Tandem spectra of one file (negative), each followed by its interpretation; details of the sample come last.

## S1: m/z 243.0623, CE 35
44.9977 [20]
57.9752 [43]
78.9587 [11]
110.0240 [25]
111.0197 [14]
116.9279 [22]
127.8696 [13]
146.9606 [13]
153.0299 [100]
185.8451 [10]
[M-H]- of C9H12N2O6; a weak lead is Pseudouridine, O=c1[nH]cc(C2OC(CO)C(O)C2O)c(=O)[nH]1 or something close to it. RT = 88 s.
Chance of each structure for C9H12N2O6 [M-H]-: Pseudouridine, O=c1[nH]cc(C2OC(CO)C(O)C2O)c(=O)[nH]1 (0.39); 5-(3,4,5-trihydroxyoxan-2-yl)-1H-pyrimidine-2,4-dione, O=c1[nH]cc(C2OCC(O)C(O)C2O)c(=O)[nH]1 (0.05); something else (0.56)
Peak formulas, by exact mass: 44.9977 CHO2- (C8H10N2O4 lost); 110.0240 C5H4NO2- (C4H7NO4 lost); 111.0197 C4H3N2O2- (C5H8O4 lost); 153.0299 C6H5N2O3- (C3H6O3 lost)

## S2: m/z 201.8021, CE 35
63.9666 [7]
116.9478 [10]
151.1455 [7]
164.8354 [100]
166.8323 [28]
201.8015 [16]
Reads as inorganic or metal-containing ion. RT = 88 s

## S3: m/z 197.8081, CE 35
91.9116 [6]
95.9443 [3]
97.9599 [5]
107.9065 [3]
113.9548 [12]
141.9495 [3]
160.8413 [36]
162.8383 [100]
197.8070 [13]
Reads as inorganic or metal-containing ion. RT = 89 s

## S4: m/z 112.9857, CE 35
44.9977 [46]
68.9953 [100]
[M-H]- of C2HF3O2, probably Trifluoroacetic acid, O=C(O)C(F)(F)F. RT = 89 s.
Chance of each structure for C2HF3O2 [M-H]-: Trifluoroacetic acid, O=C(O)C(F)(F)F (0.81); something else (0.19)
Peak formulas, by exact mass: 68.9953 CF3- (CO2 lost)

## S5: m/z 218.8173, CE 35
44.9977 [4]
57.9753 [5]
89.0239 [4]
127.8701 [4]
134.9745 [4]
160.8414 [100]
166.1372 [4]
Reads as inorganic or metal-containing ion. RT = 89 s

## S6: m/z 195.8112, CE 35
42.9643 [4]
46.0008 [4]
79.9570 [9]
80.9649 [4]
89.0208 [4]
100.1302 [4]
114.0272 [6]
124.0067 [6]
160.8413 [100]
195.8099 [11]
Reads as inorganic or metal-containing ion. RT = 89 s

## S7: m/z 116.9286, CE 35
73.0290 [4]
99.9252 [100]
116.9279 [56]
Reads as inorganic or metal-containing ion. A better scan would help confirm this. RT = 91 s

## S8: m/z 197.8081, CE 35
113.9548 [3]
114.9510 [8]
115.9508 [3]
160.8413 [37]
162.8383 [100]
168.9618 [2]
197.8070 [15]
Reads as inorganic or metal-containing ion. A better scan would help confirm this. RT = 92 s

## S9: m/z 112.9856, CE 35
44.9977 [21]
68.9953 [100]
Tentatively Trifluoroacetic acid, O=C(O)C(F)(F)F (C2HF3O2, [M-H]-). RT = 92 s.
Chance of each structure for C2HF3O2 [M-H]-: Trifluoroacetic acid, O=C(O)C(F)(F)F (0.63); something else (0.37)
Peak formulas, by exact mass: 68.9953 CF3- (CO2 lost)

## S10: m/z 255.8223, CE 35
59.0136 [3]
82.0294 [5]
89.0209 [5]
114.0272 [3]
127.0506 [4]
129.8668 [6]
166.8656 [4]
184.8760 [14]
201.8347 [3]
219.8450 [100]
Reads as inorganic or metal-containing ion. A better scan would help confirm this. RT = 93 s

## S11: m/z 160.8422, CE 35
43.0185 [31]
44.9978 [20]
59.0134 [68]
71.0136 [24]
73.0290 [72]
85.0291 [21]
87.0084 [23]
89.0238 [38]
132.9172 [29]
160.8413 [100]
No confident formula. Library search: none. RT = 93 s

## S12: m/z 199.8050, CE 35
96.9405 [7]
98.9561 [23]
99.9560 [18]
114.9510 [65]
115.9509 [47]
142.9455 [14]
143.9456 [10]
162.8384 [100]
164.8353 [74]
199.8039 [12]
Reads as inorganic or metal-containing ion. RT = 93 s

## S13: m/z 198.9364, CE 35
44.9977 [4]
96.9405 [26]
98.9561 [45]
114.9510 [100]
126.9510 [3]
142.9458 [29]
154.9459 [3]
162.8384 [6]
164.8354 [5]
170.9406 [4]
Reads as inorganic or metal-containing ion. RT = 93 s

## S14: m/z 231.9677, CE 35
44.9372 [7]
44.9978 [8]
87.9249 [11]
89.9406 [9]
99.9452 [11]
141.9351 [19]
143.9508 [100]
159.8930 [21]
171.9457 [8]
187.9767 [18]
Reads as inorganic or metal-containing ion. RT = 94 s

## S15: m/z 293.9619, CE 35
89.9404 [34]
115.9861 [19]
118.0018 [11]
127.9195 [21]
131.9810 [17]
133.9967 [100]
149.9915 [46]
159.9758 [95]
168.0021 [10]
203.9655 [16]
Reads as inorganic or metal-containing ion. RT = 94 s

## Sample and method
Source: Homo sapiens
MS platform: Thermo Orbitrap Fusion Lumos Tribrid
Preparation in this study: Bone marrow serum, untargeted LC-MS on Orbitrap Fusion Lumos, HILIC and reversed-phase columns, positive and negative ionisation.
Method: reversed-phase negative
Time: day 28 after CAR T infusion
Material: bone marrow serum
Treatment: CD19 CAR T cell therapy
Clinical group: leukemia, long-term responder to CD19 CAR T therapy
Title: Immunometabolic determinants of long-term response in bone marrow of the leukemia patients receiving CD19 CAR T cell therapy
